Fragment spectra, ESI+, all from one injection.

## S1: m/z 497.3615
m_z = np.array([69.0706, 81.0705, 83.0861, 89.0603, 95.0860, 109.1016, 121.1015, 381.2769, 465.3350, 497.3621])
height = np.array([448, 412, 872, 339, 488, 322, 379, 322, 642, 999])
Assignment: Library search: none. No formula scored well. Small ions: 109.1016 C8H13+, 95.0860 C7H11+, 89.0603 C4H9O2+, 83.0861 C6H11+, 81.0705 C6H9+, 69.0706 C5H9+. Possible markers: 89.0603 (polyethylene glycol unit). tR 469 s.

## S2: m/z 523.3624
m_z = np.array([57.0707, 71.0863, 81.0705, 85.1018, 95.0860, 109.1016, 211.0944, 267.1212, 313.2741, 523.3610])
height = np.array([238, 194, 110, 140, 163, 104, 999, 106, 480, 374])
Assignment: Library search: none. No formula scored well. Small ions: 109.1016 C8H13+, 95.0860 C7H11+, 85.1018 C6H13+, 81.0705 C6H9+. tR 469 s.

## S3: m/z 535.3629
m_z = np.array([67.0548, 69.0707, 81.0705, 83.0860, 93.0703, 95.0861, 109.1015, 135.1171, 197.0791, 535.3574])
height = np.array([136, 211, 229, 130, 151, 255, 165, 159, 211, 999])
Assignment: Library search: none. No formula scored well. Small ions: 109.1015 C8H13+, 95.0861 C7H11+, 93.0703 C7H9+, 83.0860 C6H11+, 81.0705 C6H9+, 67.0548 C5H7+. tR 469 s.

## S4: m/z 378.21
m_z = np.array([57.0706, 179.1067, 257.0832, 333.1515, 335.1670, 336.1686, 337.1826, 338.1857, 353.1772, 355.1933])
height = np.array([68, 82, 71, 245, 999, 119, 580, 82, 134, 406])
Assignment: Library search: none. No formula scored well. tR 470 s.

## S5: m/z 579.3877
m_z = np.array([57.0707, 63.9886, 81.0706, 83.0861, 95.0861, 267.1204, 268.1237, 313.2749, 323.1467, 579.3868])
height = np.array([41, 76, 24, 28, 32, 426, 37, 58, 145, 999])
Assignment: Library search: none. No formula scored well. Small ions: 95.0861 C7H11+, 83.0861 C6H11+, 81.0706 C6H9+. tR 470 s.

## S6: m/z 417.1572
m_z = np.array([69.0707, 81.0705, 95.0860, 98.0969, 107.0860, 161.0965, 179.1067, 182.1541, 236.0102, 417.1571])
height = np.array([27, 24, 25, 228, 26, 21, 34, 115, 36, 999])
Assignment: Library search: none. No formula scored well. Small ions: 107.0860 C8H11+, 98.0969 C6H12N+, 95.0860 C7H11+, 81.0705 C6H9+. tR 470 s.

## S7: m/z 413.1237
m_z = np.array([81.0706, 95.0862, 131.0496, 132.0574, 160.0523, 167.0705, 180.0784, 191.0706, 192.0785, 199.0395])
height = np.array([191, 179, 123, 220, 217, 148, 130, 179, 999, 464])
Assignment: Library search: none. No formula scored well. Small ions: 95.0862 C7H11+, 81.0706 C6H9+. tR 470 s.

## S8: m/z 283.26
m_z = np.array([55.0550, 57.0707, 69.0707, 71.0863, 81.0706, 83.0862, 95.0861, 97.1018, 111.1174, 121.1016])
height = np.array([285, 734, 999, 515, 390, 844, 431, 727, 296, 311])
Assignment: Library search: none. No formula scored well. Small ions: 83.0862 C6H11+, 81.0706 C6H9+. tR 470 s.

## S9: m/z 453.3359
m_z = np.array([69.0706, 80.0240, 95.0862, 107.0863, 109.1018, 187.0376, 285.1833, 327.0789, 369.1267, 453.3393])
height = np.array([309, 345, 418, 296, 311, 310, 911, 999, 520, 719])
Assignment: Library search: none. No formula scored well. Small ions: 109.1018 C8H13+, 107.0863 C8H11+, 95.0862 C7H11+, 80.0240 C3H2N3+. tR 470 s.

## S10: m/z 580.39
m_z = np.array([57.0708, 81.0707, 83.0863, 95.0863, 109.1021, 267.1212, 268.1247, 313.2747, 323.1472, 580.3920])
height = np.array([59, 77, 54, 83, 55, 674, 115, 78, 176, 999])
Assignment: Ion formula probably C31H56NaO8+. tR 471 s.

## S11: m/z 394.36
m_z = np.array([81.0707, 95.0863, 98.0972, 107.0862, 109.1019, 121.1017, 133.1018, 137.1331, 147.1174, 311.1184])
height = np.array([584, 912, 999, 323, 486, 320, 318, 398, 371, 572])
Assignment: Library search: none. No formula scored well. Small ions: 147.1174 C11H15+, 137.1331 C10H17+, 109.1019 C8H13+, 107.0862 C8H11+, 98.0972 C6H12N+. tR 471 s.

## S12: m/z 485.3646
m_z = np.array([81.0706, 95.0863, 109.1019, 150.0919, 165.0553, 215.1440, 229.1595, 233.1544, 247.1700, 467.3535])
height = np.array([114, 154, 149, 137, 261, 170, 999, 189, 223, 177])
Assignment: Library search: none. No formula scored well. Small ions: 150.0919 C9H12NO+, 109.1019 C8H13+. tR 471 s.

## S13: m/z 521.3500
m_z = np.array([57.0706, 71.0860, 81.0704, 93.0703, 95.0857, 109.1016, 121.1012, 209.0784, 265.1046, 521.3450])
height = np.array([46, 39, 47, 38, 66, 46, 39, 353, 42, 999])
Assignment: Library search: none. No formula scored well. Small ions: 109.1016 C8H13+, 95.0857 C7H11+, 93.0703 C7H9+, 81.0704 C6H9+, 71.0860 C5H11+. tR 473 s.

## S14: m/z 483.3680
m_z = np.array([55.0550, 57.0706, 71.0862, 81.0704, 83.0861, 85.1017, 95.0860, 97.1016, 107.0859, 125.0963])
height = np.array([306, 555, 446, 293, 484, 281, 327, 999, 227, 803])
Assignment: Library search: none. No formula scored well. Small ions: 125.0963 C8H13O+, 107.0859 C8H11+, 97.1016 C7H13+, 95.0860 C7H11+, 85.1017 C6H13+, 83.0861 C6H11+, 81.0704 C6H9+, 71.0862 C5H11+. tR 473 s.

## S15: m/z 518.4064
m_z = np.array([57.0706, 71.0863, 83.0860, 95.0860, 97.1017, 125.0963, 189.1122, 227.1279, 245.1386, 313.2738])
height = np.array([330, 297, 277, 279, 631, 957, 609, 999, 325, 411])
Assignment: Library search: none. No formula scored well. Small ions: 125.0963 C8H13O+, 97.1017 C7H13+, 95.0860 C7H11+, 83.0860 C6H11+. tR 473 s.

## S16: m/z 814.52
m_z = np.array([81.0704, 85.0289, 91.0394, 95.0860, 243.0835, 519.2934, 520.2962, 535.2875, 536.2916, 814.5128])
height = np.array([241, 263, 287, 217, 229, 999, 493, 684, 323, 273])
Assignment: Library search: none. No formula scored well. Small ions: 95.0860 C7H11+, 91.0394 C3H7O3+, 85.0289 C4H5O2+, 81.0704 C6H9+. tR 473 s.

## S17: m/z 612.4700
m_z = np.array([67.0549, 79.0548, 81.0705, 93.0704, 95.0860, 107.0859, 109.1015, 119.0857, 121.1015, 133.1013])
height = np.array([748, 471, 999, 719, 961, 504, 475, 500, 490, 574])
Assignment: The ion is C39H63O5+. What was isolated is the M+1 isotope of that ion. tR 474 s.

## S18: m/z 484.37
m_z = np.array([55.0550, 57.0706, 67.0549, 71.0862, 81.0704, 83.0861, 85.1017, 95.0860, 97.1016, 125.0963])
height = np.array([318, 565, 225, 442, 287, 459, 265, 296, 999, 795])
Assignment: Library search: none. No formula scored well. Small ions: 125.0963 C8H13O+, 97.1016 C7H13+, 95.0860 C7H11+, 85.1017 C6H13+, 83.0861 C6H11+, 81.0704 C6H9+, 71.0862 C5H11+, 67.0549 C5H7+. tR 474 s.

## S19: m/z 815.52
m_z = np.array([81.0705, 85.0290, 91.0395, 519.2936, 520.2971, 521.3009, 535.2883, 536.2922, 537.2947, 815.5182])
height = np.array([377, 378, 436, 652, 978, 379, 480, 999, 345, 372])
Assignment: Ion formula probably C45H74NaO11+. What was isolated is the M+2 isotope of that ion. tR 475 s.

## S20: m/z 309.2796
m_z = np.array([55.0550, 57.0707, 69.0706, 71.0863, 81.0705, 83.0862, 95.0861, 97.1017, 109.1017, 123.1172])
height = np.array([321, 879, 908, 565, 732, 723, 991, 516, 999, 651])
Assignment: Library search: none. No formula scored well. Small ions: 123.1172 C9H15+, 109.1017 C8H13+, 97.1017 C7H13+, 95.0861 C7H11+, 83.0862 C6H11+, 81.0705 C6H9+. tR 476 s.

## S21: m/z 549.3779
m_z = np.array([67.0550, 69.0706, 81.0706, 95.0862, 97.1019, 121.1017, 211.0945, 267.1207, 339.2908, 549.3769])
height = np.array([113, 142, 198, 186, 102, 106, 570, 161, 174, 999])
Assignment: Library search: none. No formula scored well. Small ions: 97.1019 C7H13+, 95.0862 C7H11+, 69.0706 C5H9+. tR 476 s.

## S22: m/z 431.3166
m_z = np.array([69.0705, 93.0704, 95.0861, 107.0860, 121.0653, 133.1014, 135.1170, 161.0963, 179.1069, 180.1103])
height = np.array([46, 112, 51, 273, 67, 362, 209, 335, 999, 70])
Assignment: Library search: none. No formula scored well. Small ions: 121.0653 C8H9O+, 107.0860 C8H11+, 95.0861 C7H11+, 93.0704 C7H9+. tR 476 s.

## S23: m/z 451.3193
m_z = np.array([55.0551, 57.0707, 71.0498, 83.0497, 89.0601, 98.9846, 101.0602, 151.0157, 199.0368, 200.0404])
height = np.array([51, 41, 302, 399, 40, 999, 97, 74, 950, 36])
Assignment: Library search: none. No formula scored well. Small ions: 101.0602 C5H9O2+, 83.0497 C5H7O+, 71.0498 C4H7O+. tR 476 s.

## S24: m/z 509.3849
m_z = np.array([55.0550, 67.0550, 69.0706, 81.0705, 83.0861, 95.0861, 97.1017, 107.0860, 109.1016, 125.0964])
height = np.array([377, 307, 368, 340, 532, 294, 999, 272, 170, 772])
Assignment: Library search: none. No formula scored well. Small ions: 125.0964 C8H13O+, 109.1016 C8H13+, 107.0860 C8H11+, 97.1017 C7H13+, 95.0861 C7H11+, 83.0861 C6H11+, 81.0705 C6H9+. tR 476 s.

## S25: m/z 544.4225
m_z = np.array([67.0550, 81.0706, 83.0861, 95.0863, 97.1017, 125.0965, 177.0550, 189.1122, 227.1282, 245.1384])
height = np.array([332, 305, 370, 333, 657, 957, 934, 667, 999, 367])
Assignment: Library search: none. No formula scored well. Small ions: 125.0965 C8H13O+, 97.1017 C7H13+, 95.0863 C7H11+, 83.0861 C6H11+, 81.0706 C6H9+. tR 477 s.

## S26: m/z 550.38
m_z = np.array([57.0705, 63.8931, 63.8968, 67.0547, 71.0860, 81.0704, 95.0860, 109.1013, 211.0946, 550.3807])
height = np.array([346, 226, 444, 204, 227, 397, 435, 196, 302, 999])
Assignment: Ion formula probably C30H54NaO7+. What was isolated is the M+1 isotope of that ion. tR 477 s.

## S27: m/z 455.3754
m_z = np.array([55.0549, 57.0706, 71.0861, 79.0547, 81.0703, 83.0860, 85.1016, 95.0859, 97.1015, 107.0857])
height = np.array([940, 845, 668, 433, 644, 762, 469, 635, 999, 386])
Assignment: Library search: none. No formula scored well. Small ions: 107.0857 C8H11+, 97.1015 C7H13+, 95.0859 C7H11+, 85.1016 C6H13+, 83.0860 C6H11+, 81.0703 C6H9+, 79.0547 C6H7+, 71.0861 C5H11+, 57.0706 C4H9+. tR 477 s.

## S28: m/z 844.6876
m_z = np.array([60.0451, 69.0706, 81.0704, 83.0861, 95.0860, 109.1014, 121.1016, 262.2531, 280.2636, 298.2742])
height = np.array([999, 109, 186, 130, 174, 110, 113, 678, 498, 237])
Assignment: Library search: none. No formula scored well. Small ions: 109.1014 C8H13+, 95.0860 C7H11+, 83.0861 C6H11+, 81.0704 C6H9+, 69.0706 C5H9+. tR 478 s.

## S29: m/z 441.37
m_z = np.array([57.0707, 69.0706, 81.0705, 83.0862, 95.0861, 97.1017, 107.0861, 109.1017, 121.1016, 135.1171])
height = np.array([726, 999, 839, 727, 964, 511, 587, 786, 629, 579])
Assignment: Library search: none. No formula scored well. Small ions: 109.1017 C8H13+, 107.0861 C8H11+, 97.1017 C7H13+, 95.0861 C7H11+, 83.0862 C6H11+, 81.0705 C6H9+. tR 479 s.

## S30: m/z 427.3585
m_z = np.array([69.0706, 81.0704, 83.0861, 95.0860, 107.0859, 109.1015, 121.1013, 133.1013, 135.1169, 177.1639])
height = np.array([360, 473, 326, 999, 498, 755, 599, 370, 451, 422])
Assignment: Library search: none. No formula scored well. Small ions: 109.1015 C8H13+, 107.0859 C8H11+, 95.0860 C7H11+, 83.0861 C6H11+, 81.0704 C6H9+, 69.0706 C5H9+. tR 480 s.

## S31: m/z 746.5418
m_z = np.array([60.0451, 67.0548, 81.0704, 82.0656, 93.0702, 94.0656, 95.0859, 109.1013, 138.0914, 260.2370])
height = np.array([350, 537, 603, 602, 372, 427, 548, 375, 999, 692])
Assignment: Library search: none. No formula scored well. Small ions: 138.0914 C8H12NO+, 109.1013 C8H13+, 95.0859 C7H11+, 94.0656 C6H8N+, 93.0702 C7H9+, 82.0656 C5H8N+, 81.0704 C6H9+, 67.0548 C5H7+. tR 480 s.

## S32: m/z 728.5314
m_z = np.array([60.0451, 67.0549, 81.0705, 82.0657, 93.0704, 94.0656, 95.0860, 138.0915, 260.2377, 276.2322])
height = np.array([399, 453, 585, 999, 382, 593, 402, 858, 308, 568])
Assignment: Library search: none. No formula scored well. Small ions: 138.0915 C8H12NO+, 95.0860 C7H11+, 94.0656 C6H8N+, 93.0704 C7H9+, 82.0657 C5H8N+, 81.0705 C6H9+, 67.0549 C5H7+. tR 481 s.

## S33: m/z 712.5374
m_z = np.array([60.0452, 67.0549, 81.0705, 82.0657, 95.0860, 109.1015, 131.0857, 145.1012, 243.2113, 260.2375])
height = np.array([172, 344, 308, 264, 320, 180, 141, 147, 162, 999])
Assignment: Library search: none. No formula scored well. Small ions: 145.1012 C11H13+, 131.0857 C10H11+, 109.1015 C8H13+, 95.0860 C7H11+, 82.0657 C5H8N+, 81.0705 C6H9+, 67.0549 C5H7+. tR 481 s.

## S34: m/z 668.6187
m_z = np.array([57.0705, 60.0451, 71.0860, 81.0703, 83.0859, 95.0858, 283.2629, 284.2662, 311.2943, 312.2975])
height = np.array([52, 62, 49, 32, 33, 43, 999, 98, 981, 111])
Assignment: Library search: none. No formula scored well. Small ions: 60.0451 C2H6NO+, 57.0705 C4H9+. tR 481 s.

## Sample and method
Organism or sample type: Euphorbiaceae
Mass spectrometer: Q-Exactive Plus
Preparation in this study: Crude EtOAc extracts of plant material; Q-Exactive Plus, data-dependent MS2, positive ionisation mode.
Method: Q-Exactive Plus, ddMS2, positive mode
Extract: ethyl acetate
Material: plant crude extract
Setting: New Caledonia
Title: New Caledonian Euphorbiaceae part1
